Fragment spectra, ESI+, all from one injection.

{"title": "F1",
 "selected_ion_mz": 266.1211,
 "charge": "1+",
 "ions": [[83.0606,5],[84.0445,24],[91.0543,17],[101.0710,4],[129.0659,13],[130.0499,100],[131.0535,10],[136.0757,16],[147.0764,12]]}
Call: [M+H]+ of C13H16N2O4, probably Phenylacetylglutamine, NC(=O)CCC(NC(=O)Cc1ccccc1)C(=O)O. The selected precursor is its M+1 isotope peak. Retention time: 1.6 min.

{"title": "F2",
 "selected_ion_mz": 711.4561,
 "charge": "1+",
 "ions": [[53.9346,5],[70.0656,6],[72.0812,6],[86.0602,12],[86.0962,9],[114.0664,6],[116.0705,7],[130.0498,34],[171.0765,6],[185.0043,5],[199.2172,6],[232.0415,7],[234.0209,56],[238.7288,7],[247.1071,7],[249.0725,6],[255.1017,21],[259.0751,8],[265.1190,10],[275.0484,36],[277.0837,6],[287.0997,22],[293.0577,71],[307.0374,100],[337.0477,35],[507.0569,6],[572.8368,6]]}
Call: Small ions: 171.0765 C7H11N2O3+, 130.0498 C5H8NO3+, 116.0705 C5H10NO2+, 86.0962 C5H12N+, 86.0602 C4H8NO+, 72.0812 C4H10N+, 70.0656 C4H8N+. Retention time: 1.8 min.

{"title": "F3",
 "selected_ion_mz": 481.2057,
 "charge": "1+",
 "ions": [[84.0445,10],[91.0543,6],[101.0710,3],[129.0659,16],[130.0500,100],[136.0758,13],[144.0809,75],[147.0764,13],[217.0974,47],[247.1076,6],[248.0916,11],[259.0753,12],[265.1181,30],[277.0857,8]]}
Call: Small ions: 147.0764 C5H11N2O3+, 144.0809 C10H10N+, 136.0758 C8H10NO+, 130.0500 C5H8NO3+, 129.0659 C5H9N2O2+, 91.0543 C7H7+, 84.0445 C4H6NO+. Retention time: 1.6 min.

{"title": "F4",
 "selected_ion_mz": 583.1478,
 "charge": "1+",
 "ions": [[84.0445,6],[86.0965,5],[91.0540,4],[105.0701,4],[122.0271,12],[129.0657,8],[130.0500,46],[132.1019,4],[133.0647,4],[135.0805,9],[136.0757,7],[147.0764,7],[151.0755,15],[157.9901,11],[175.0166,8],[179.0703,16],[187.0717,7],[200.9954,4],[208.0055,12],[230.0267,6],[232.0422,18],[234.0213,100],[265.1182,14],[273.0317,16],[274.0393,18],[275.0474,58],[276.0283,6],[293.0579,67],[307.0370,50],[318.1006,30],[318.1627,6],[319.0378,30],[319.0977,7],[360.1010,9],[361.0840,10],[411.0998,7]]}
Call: Small ions: 147.0764 C5H11N2O3+, 136.0757 C8H10NO+, 130.0500 C5H8NO3+, 129.0657 C5H9N2O2+, 86.0965 C5H12N+, 84.0445 C4H6NO+. Retention time: 1.6 min.

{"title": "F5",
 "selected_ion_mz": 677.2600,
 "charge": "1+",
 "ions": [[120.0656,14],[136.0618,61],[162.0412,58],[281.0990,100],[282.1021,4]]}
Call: Small ions: 162.0412 C6H4N5O+, 136.0618 C5H6N5+, 120.0656 C4H10NO3+. Possible markers: 136.0618 (protonated adenine). Retention time: 1.7 min.

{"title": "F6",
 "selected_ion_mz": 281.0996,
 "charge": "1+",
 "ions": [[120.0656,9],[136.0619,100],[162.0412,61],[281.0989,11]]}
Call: [M+H]+ of C10H12N6O4; best candidate, uncertain: 3-hydroxy-2-(7H-purin-6-ylcarbamoylamino)butanoic acid, CC(O)C(NC(=O)Nc1ncnc2nc[nH]c12)C(=O)O. Retention time: 1.7 min.
Candidates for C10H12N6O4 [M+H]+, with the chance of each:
3-hydroxy-2-(7H-purin-6-ylcarbamoylamino)butanoic acid, CC(O)C(NC(=O)Nc1ncnc2nc[nH]c12)C(=O)O (0.66)
not listed (0.34)
Peaks:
120.0656 C4H10NO3+
136.0619 C5H6N5+
162.0412 C6H4N5O+
281.0989 C10H13N6O4+ precursor

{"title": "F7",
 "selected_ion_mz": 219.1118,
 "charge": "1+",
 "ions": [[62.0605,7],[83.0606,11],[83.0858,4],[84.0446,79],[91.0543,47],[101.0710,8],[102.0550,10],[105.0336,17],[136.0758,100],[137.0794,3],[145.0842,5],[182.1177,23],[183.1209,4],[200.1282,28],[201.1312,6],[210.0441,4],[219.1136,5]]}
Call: Ion C12H15N2O2+, likely [M+H]+ of C12H14N2O2; structure open. Retention time: 1.6 min.
Peaks:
62.0605 C2H8NO+
83.0606 C4H7N2+
83.0858 C6H11+
84.0446 C4H6NO+
91.0543 C7H7+
101.0710 C4H9N2O+
102.0550 C4H8NO2+
105.0336 C7H5O+
136.0758 C8H10NO+ (loss of C4H5NO)
219.1136 C12H15N2O2+ precursor

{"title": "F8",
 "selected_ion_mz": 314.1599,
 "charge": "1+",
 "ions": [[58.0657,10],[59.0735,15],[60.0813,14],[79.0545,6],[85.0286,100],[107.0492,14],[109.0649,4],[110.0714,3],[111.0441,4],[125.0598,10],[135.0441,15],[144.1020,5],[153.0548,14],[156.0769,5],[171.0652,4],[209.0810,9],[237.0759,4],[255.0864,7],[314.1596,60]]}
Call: Ion C15H24NO6+, likely [M+H]+ of C15H23NO6; structure open. Retention time: 1.6 min.
Peaks:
58.0657 C3H8N+
60.0813 C3H10N+
79.0545 C6H7+
85.0286 C4H5O2+
107.0492 C7H7O+
109.0649 C7H9O+
111.0441 C6H7O2+
125.0598 C7H9O2+
135.0441 C8H7O2+
144.1020 C7H14NO2+
153.0548 C8H9O3+
209.0810 C11H13O4+
237.0759 C12H13O5+ (loss of C3H11NO)
255.0864 C12H15O6+ (loss of C3H9N)
314.1596 C15H24NO6+ precursor

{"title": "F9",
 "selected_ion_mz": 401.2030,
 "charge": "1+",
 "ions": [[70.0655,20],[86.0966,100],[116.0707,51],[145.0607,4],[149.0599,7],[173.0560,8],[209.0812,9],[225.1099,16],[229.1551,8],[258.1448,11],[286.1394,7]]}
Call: Ion C17H29N4O7+, likely [M+H]+ of C17H28N4O7; structure open. Retention time: 1.8 min.
Peaks:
70.0655 C4H8N+
86.0966 C5H12N+
116.0707 C5H10NO2+
145.0607 C5H9N2O3+
149.0599 C9H9O2+
173.0560 C6H9N2O4+
209.0812 C11H13O4+
225.1099 C10H15N3O3+•
229.1551 C11H21N2O3+
258.1448 C11H20N3O4+
286.1394 C12H20N3O5+

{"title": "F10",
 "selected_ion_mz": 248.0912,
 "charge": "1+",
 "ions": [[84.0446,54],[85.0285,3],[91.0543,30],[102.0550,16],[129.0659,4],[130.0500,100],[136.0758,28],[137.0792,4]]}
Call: Tentatively N-Phenylacetylglutamic acid, O=C(O)CCC(NC(=O)Cc1ccccc1)C(=O)O or a related isomer (C13H15NO5, [M+H-H2O]+). Retention time: 1.6 min.
Candidates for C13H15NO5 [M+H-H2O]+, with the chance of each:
N-Phenylacetylglutamic acid, O=C(O)CCC(NC(=O)Cc1ccccc1)C(=O)O (0.45)
not listed (0.55)
Peaks:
84.0446 C4H6NO+
91.0543 C7H7+
102.0550 C4H8NO2+
130.0500 C5H8NO3+
136.0758 C8H10NO+

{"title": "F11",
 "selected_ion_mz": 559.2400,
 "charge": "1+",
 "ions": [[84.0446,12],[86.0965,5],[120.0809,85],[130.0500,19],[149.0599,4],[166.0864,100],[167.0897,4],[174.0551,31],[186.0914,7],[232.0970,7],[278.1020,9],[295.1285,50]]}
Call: Small ions: 130.0500 C5H8NO3+, 120.0809 C8H10N+, 84.0446 C4H6NO+. Possible markers: 120.0809 (phenylalanine immonium). Retention time: 1.6 min.

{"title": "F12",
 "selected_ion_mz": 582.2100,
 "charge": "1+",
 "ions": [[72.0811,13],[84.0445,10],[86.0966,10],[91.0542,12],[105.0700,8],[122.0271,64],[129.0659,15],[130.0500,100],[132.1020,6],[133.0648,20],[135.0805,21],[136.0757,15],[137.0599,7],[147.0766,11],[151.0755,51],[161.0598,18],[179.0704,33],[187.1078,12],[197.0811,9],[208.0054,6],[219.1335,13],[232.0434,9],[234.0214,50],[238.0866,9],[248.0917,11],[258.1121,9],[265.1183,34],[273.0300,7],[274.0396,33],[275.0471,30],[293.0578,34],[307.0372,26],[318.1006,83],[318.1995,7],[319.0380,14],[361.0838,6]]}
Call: Small ions: 147.0766 C5H11N2O3+, 135.0805 C9H11O+, 132.1020 C6H14NO2+, 130.0500 C5H8NO3+, 129.0659 C5H9N2O2+, 105.0700 C8H9+, 91.0542 C7H7+, 86.0966 C5H12N+, 84.0445 C4H6NO+, 72.0811 C4H10N+. Retention time: 1.7 min.

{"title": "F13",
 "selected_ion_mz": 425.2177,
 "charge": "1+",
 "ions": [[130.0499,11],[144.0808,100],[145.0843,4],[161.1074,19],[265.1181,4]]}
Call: Formula candidates: C23H29N4O4+, score 0.52. Top candidate: [M+H]+ of C23H28N4O4. Assuming C23H29N4O4+: assigned ions: 161.1074 C10H13N2+, 144.0808 C10H10N+, 130.0499 C5H8NO3+. Retention time: 1.6 min.

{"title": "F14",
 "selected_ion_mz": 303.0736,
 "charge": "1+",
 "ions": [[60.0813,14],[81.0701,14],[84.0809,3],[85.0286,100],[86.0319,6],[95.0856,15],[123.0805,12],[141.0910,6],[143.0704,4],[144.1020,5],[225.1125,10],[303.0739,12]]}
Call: [M+K]+ of C13H16N2O4; best candidate, uncertain: Phenylacetylglutamine, NC(=O)CCC(NC(=O)Cc1ccccc1)C(=O)O. This ion alone may not settle the call. Retention time: 1.6 min.
Peaks:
60.0813 C3H10N+
81.0701 C6H9+
85.0286 C4H5O2+
95.0856 C7H11+
123.0805 C8H11O+
141.0910 C8H13O2+
144.1020 C7H14NO2+
303.0739 C13H16KN2O4+ precursor

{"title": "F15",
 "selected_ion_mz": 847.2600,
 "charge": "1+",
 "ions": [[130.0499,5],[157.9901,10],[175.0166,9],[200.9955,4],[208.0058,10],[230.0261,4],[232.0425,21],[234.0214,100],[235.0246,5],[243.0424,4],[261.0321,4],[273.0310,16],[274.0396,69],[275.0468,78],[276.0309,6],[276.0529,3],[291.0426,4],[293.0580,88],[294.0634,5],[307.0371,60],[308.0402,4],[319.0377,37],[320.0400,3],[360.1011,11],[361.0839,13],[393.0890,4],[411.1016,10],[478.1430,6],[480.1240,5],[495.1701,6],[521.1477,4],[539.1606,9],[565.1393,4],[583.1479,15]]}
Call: [2M+Na]+ of C15H20N6O8; best candidate, uncertain: N6-Threonylcarbamoyladenosine, CC(O)C(NC(=O)Nc1ncnc2c1ncn2C1OC(CO)C(O)C1O)C(=O)O. This ion alone may not settle the call. Retention time: 1.7 min.
Peaks:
130.0499 C5H8NO3+

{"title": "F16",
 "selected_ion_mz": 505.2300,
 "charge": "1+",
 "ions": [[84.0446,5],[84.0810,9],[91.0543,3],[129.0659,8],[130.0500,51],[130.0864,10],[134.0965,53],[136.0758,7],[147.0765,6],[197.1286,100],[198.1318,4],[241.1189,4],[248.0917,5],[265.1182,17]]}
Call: Best ion formula, uncertain: C24H33N4O8+. This scan alone may not settle the call. Retention time: 1.7 min.
Peaks:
84.0446 C4H6NO+
84.0810 C5H10N+
129.0659 C5H9N2O2+
130.0500 C5H8NO3+
130.0864 C6H12NO2+
134.0965 C9H12N+
136.0758 C8H10NO+
147.0765 C5H11N2O3+
197.1286 C10H17N2O2+
241.1189 C11H17N2O4+
248.0917 C13H14NO4+
265.1182 C13H17N2O4+

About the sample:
Species: Homo sapiens
Instrument: Q Exactive
Run details: extract: methanol; clinical group: healthy; material: urine; method: C18 positive ESI, Q Exactive
Study: Amerindians UrbanizationGradient
Tags: feces, urine, skin, urban
Repository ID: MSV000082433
